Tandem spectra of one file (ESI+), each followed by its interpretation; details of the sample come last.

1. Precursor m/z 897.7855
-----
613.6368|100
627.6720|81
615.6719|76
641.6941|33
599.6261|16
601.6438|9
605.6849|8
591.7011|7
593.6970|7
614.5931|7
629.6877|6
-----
Tentative composition C56H106NaO6+. A better scan would help confirm this. Elutes at 29.2 min.

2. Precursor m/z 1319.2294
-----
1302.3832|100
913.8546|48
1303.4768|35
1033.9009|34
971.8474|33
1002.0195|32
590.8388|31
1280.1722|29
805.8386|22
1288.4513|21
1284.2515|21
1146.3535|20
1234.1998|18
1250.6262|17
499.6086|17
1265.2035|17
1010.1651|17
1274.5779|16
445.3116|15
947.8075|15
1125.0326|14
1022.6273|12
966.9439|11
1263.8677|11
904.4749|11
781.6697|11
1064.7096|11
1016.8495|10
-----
Tentative composition C90H160NO4+. Another ion of the same compound would help confirm this. Elutes at 29.3 min.

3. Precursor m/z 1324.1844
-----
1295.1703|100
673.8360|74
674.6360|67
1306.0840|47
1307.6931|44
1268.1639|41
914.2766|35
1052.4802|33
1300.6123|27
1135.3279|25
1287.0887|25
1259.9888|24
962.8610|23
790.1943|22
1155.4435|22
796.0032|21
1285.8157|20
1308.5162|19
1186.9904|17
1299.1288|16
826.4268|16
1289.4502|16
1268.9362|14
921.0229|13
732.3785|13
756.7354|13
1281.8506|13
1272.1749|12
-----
Tentative composition C90H156NaO4+. Another ion of the same compound would help confirm this. Some main peaks are unassigned, so the spectrum may be mixed. Elutes at 29.3 min.

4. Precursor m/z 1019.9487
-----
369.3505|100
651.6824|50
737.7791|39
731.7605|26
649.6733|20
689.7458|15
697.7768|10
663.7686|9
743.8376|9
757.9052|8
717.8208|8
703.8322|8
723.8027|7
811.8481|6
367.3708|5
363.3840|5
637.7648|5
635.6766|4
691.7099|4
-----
Tentative composition C72H123O2+. A better scan would help confirm this. Elutes at 29.3 min.

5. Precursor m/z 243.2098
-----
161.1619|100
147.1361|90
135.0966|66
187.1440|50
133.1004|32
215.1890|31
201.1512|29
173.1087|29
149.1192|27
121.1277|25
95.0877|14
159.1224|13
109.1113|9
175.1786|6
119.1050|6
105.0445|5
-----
The ion is C18H27+. A better scan would help confirm this. Some main peaks are unassigned, so the spectrum may be mixed. Elutes at 29.3 min.

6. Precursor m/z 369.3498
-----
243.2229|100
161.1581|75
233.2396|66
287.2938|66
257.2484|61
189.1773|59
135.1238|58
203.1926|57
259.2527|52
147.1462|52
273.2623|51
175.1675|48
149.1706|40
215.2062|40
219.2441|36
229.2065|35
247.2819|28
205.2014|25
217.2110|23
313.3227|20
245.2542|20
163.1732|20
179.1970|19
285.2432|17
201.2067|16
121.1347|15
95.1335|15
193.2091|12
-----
Tentative composition C27H45+. A better scan would help confirm this. Some main peaks are unassigned, so the spectrum may be mixed. Elutes at 29.4 min.

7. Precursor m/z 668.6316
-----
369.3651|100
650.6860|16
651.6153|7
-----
The ion is C45H82NO2+. A better scan would help confirm this. Some main peaks are unassigned, so the spectrum may be mixed. Elutes at 29.4 min.

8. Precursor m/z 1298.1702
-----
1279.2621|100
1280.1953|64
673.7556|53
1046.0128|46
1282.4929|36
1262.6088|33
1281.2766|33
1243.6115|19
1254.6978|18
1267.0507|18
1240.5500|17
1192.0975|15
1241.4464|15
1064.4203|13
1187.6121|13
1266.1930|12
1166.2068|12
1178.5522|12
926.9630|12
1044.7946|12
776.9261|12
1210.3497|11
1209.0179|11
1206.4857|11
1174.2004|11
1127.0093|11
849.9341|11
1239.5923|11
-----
The ion is C90H153O4+. Another ion of the same compound would help confirm this. Elutes at 29.4 min.

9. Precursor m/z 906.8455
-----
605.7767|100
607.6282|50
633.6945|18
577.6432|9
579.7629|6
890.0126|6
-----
The ion is C57H112NO6+. A better scan would help confirm this. Elutes at 29.4 min.

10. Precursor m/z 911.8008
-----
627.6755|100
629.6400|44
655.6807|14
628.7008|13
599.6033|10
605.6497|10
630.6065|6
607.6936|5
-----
C57H108NaO6+; most likely C57H108O6 as [M+Na]+. No structure assigned. Likely class: Glycerolipids. A better scan would help confirm this. Estimated probability 0.81. Elutes at 29.5 min.

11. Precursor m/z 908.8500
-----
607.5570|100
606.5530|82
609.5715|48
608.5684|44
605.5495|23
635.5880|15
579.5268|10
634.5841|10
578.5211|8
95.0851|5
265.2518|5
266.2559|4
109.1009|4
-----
Tentative composition C57H112NO6+. What was isolated is the M+2 isotope of that ion. Elutes at 29.5 min.

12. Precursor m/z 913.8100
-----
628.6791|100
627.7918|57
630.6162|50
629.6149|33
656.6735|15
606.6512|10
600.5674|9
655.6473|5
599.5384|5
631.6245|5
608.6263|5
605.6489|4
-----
Tentative composition C57H108NaO6+. What was isolated is the M+2 isotope of that ion. Elutes at 29.6 min.

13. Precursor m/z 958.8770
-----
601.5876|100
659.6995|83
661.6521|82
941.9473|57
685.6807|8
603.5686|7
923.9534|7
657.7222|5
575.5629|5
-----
The ion is C61H116NO6+. Elutes at 29.6 min.

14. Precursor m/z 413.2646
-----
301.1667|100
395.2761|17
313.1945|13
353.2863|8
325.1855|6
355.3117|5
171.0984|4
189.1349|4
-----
The ion is C24H38NaO4+. Another ion of the same compound would help confirm this. Elutes at 29.9 min.

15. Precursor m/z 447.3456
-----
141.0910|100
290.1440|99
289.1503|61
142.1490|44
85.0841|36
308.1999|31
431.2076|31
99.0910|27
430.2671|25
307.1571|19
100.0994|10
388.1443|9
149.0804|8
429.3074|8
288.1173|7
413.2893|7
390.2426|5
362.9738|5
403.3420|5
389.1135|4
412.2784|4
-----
Tentative composition C28H47O4+. Some main peaks are unassigned, so the spectrum may be mixed. Elutes at 29.9 min.

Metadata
Acquired on: LTQ Velos ETD
Run type: pooled QC
Method: LC-MS/MS lipidomics positive mode
Study: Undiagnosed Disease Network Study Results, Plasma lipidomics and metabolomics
